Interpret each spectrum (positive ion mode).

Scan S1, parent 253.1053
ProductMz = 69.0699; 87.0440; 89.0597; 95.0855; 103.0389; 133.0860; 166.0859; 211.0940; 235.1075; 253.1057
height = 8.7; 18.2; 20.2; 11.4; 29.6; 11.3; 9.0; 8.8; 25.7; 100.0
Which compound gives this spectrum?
Best ion formula, uncertain: C11H18NaO5+. A better scan would help confirm this. Retention 0.7 min.
Fragment ions: m/z 253.1057 precursor | m/z 211.0940 C9H16NaO4+ (loss of C2H2O) | m/z 133.0860 C6H13O3+ | m/z 103.0389 C4H7O3+ | m/z 95.0855 C7H11+ | m/z 89.0597 C4H9O2+ | m/z 87.0440 C4H7O2+ | m/z 69.0699 C5H9+

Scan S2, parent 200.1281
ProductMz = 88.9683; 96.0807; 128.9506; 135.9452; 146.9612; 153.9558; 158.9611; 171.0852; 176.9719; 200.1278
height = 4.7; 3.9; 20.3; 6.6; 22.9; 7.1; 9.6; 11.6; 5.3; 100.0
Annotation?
Best ion formula, uncertain: C10H18NO3+. Retention 0.9 min.

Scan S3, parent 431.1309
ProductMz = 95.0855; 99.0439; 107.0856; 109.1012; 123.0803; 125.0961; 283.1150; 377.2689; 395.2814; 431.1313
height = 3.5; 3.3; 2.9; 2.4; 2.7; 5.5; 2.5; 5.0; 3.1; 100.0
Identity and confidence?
Best ion formula, uncertain: C20H24NaO9+. Retention 4.9 min.
Fragment ions: m/z 431.1313 precursor | m/z 283.1150 C12H20NaO6+ | m/z 125.0961 C8H13O+ | m/z 123.0803 C8H11O+ | m/z 109.1012 C8H13+ | m/z 107.0856 C8H11+ | m/z 99.0439 C5H7O2+ | m/z 95.0855 C7H11+

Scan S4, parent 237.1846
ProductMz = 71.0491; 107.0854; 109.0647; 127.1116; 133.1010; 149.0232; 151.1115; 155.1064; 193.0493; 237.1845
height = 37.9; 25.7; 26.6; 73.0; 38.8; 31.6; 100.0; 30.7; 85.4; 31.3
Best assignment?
Likely formula C15H24O2 ([M+H]+, ion C15H25O2+). Retention 5.2 min.
Fragment ions: m/z 237.1845 precursor | m/z 155.1064 C9H15O2+ (loss of C6H10) | m/z 151.1115 C10H15O+ (loss of C5H10O) | m/z 133.1010 C10H13+ | m/z 127.1116 C8H15O+ | m/z 109.0647 C7H9O+ | m/z 107.0854 C8H11+ | m/z 71.0491 C4H7O+

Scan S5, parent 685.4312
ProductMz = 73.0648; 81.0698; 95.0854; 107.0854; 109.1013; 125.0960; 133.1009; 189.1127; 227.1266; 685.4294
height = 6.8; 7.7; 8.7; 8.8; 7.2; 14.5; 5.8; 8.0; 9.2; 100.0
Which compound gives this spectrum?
Fragments with one fitting formula: 133.1009 C10H13+, 125.0960 C8H13O+, 109.1013 C8H13+, 107.0854 C8H11+, 95.0854 C7H11+, 81.0698 C6H9+, 73.0648 C4H9O+. No formula scored well. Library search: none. Retention 6.4 min.

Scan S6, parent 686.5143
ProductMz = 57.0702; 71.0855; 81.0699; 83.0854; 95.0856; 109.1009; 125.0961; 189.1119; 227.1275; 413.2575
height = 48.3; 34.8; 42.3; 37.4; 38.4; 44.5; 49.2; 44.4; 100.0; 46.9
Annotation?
Fragments with one fitting formula: 125.0961 C8H13O+, 109.1009 C8H13+, 95.0856 C7H11+, 83.0854 C6H11+, 81.0699 C6H9+, 71.0855 C5H11+, 57.0702 C4H9+. No formula scored well. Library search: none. Retention 9.5 min.

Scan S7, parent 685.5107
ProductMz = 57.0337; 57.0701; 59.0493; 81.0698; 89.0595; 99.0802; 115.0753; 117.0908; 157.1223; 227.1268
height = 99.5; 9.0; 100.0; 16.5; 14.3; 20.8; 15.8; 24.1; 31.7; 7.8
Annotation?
Fragments with one fitting formula: 157.1223 C9H17O2+, 117.0908 C6H13O2+, 115.0753 C6H11O2+, 99.0802 C6H11O+, 89.0595 C4H9O2+, 81.0698 C6H9+, 59.0493 C3H7O+, 57.0701 C4H9+, 57.0337 C3H5O+. No formula scored well. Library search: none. Retention 9.7 min.

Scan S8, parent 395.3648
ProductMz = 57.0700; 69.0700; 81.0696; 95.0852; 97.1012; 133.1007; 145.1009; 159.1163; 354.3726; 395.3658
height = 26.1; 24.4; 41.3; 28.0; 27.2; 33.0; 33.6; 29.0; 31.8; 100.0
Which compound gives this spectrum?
Likely formula C29H50O2 ([M+H-2H2O]+, ion C29H47+). Retention 10.2 min.
Fragment ions: m/z 395.3658 precursor | m/z 159.1163 C12H15+ | m/z 145.1009 C11H13+ | m/z 133.1007 C10H13+ | m/z 97.1012 C7H13+ | m/z 95.0852 C7H11+ | m/z 81.0696 C6H9+ | m/z 69.0700 C5H9+ | m/z 57.0700 C4H9+

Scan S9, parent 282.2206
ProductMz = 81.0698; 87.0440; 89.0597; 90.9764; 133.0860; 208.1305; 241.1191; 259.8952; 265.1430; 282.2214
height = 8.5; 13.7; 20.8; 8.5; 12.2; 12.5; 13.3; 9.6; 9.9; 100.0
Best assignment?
Fragments with one fitting formula: 81.0698 C6H9+. No formula scored well. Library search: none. Retention 11.1 min.

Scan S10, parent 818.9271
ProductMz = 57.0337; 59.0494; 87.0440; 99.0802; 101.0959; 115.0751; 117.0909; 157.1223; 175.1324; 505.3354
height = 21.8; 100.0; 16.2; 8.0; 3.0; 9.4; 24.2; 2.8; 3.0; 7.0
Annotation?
Fragments with one fitting formula: 117.0909 C6H13O2+, 115.0751 C6H11O2+, 99.0802 C6H11O+, 87.0440 C4H7O2+, 59.0494 C3H7O+, 57.0337 C3H5O+. No formula scored well. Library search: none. Retention 11.5 min.

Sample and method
Source given for the study: built environment
Mass spectrometer: Q Exactive
Preparation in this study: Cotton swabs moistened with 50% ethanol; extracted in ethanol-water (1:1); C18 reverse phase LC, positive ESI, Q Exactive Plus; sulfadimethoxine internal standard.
Material: cloth surface swab
Setting: teaching building
Method: C18 positive ESI Q Exactive Plus
Surface location: couch_Rarmrest
Extract: 50% ethanol
Data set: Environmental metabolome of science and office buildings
